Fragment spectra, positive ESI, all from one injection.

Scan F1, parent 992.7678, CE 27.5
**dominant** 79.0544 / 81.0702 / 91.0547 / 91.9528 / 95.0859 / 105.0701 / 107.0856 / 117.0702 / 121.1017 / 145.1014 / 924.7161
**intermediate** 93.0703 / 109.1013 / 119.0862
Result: Ion formula probably C65H102NO6+. This scan alone may not settle the call. (p = 0.70) The spectrum may be mixed. It comes off at 19.3 min.
Peaks: 924.7161: C60H94NO6+ (C5H8 lost) | 145.1014: C11H13+ | 121.1017: C9H13+ | 119.0862: C9H11+ | 117.0702: C9H9+ | 109.1013: C8H13+ | 107.0856: C8H11+ | 105.0701: C8H9+ | 95.0859: C7H11+ | 93.0703: C7H9+ | 91.0547: C7H7+ | 81.0702: C6H9+ | 79.0544: C6H7+

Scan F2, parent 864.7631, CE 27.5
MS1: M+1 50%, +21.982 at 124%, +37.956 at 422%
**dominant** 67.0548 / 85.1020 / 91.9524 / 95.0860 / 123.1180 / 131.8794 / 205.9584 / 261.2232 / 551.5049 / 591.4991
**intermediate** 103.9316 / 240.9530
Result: Ion formula probably C53H102NO7+. The call may need more than this one scan. (p = 0.81). It comes off at 19.4 min.
Peaks: 591.4991: C37H67O5+ | 551.5049: C35H67O4+ | 261.2232: C18H29O+ | 123.1180: C9H15+ | 95.0860: C7H11+ | 85.1020: C6H13+ | 67.0548: C5H7+

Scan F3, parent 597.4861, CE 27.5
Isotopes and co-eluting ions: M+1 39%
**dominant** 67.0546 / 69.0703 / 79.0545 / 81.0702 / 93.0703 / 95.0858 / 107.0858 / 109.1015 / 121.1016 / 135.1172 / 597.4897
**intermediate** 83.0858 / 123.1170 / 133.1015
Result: Ion formula probably C39H65O4+. It comes off at 19.4 min.
Peaks: 597.4897: C39H65O4+ precursor | 135.1172: C10H15+ | 133.1015: C10H13+ | 123.1170: C9H15+ | 121.1016: C9H13+ | 109.1015: C8H13+ | 107.0858: C8H11+ | 95.0858: C7H11+ | 93.0703: C7H9+ | 83.0858: C6H11+ | 81.0702: C6H9+ | 79.0545: C6H7+ | 69.0703: C5H9+ | 67.0546: C5H7+

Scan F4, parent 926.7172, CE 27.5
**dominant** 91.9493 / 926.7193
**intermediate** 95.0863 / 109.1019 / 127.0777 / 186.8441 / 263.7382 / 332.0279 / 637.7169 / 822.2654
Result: Ion formula probably C51H102NNaO9P+. This ion alone may not settle the call. It comes off at 19.4 min.

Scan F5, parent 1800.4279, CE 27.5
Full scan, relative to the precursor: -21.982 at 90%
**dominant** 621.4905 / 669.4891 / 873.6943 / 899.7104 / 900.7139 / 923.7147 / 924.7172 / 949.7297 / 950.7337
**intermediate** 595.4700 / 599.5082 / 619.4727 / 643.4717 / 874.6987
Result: Ion formula probably C116H192NaO12+. This ion alone may not settle the call. Much of the strong signal is not assigned to this ion. It comes off at 19.4 min.

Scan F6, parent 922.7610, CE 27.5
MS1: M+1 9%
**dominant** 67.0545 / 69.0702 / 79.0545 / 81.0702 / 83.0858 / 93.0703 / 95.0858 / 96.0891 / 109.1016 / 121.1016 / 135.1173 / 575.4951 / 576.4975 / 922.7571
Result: Low-mass fragments fit 135.1173 C10H15+, 121.1016 C9H13+, 109.1016 C8H13+, 95.0858 C7H11+, 93.0703 C7H9+, 83.0858 C6H11+, 81.0702 C6H9+, 79.0545 C6H7+, 69.0702 C5H9+, 67.0545 C5H7+. It comes off at 19.3 min.

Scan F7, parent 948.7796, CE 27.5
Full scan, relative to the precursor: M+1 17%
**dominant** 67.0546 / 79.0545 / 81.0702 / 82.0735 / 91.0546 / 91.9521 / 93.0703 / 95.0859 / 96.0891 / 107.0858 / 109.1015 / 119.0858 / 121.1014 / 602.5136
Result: Low-mass fragments fit 121.1014 C9H13+, 119.0858 C9H11+, 109.1015 C8H13+, 107.0858 C8H11+, 95.0859 C7H11+, 93.0703 C7H9+, 91.0546 C7H7+, 81.0702 C6H9+, 79.0545 C6H7+, 67.0546 C5H7+. It comes off at 19.4 min.

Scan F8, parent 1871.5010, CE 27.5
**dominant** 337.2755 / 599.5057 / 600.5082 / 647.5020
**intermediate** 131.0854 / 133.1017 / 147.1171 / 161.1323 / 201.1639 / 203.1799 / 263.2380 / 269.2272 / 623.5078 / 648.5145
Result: Ion formula probably C122H200NO12+. This ion alone may not settle the call. Much of the strong signal is not assigned to this ion. It comes off at 19.4 min.

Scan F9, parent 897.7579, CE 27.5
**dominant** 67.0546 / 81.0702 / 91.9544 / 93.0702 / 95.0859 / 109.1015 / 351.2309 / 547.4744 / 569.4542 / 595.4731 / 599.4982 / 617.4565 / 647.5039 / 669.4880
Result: Ion formula probably C56H101N2O6+. This ion alone may not settle the call. (p = 0.77) The spectrum may be mixed. It comes off at 19.3 min.
Peaks: 647.5039: C38H67N2O6+ | 617.4565: C36H61N2O6+ | 599.4982: C34H67N2O6+ | 547.4744: C35H63O4+ | 109.1015: C8H13+ | 95.0859: C7H11+ | 93.0702: C7H9+ | 81.0702: C6H9+ | 67.0546: C5H7+

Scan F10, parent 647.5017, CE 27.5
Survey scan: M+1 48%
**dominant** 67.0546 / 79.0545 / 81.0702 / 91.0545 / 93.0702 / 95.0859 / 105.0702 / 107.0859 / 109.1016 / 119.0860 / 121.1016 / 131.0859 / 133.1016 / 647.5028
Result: Ion C43H67O4+, likely [M+H-H2O]+ of C43H68O5; structure open. (p = 0.88). It comes off at 19.4 min.
Peaks: 647.5028: C43H67O4+ precursor | 133.1016: C10H13+ | 131.0859: C10H11+ | 121.1016: C9H13+ | 119.0860: C9H11+ | 109.1016: C8H13+ | 107.0859: C8H11+ | 105.0702: C8H9+ | 95.0859: C7H11+ | 93.0702: C7H9+ | 91.0545: C7H7+ | 81.0702: C6H9+ | 79.0545: C6H7+ | 67.0546: C5H7+

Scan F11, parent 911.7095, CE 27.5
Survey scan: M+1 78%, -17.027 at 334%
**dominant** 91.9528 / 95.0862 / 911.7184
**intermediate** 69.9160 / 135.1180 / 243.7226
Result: The ion is C58H96NaO6+. This ion alone may not settle the call. It comes off at 19.3 min.

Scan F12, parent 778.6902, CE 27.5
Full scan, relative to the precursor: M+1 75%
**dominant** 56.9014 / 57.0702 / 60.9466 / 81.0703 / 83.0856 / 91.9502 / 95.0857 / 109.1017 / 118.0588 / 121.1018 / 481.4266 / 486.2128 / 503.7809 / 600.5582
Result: The ion is C48H92NO6+. Likely class: Glycerolipids. This scan alone may not settle the call. (p = 0.96). It comes off at 19.3 min.
Peaks: 600.5582: C36H74NO5+ | 481.4266: C30H57O4+ | 121.1018: C9H13+ | 109.1017: C8H13+ | 95.0857: C7H11+ | 83.0856: C6H11+ | 81.0703: C6H9+ | 57.0702: C4H9+

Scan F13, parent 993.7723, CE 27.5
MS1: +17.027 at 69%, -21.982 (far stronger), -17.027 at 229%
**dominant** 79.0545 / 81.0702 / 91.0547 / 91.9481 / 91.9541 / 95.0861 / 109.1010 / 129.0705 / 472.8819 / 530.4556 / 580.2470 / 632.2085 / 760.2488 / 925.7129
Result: Ion formula probably C65H102NO6+. What was isolated is the M+1 isotope of that ion. (p = 0.68). It comes off at 19.3 min.

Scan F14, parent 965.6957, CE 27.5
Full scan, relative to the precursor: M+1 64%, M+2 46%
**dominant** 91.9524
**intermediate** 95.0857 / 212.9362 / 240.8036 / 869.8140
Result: The ion is C61H98KO6+. This ion alone may not settle the call. Much of the strong signal is not assigned to this ion. It comes off at 19.4 min.

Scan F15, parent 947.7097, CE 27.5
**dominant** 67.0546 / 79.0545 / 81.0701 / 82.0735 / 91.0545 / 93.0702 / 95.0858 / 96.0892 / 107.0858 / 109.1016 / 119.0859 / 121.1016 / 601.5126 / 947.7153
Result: Ion formula probably C61H96NaO6+. (p = 0.54) The spectrum may be mixed. It comes off at 19.3 min.
Peaks: 947.7153: C61H96NaO6+ precursor | 121.1016: C9H13+ | 119.0859: C9H11+ | 109.1016: C8H13+ | 107.0858: C8H11+ | 95.0858: C7H11+ | 93.0702: C7H9+ | 91.0545: C7H7+ | 81.0701: C6H9+ | 79.0545: C6H7+ | 67.0546: C5H7+

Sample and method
Organism or sample type: Mus musculus
Mass spectrometer: Thermo Q Exactive Orbitrap
Treatment: vehicle
Medium: control diet
Material: blood plasma
Sample: sample source: Plasma; chromatography: Reversed phase; Thermo Acclaim C30 (150 x 2.1mm,3um); diet: ctrl
Title: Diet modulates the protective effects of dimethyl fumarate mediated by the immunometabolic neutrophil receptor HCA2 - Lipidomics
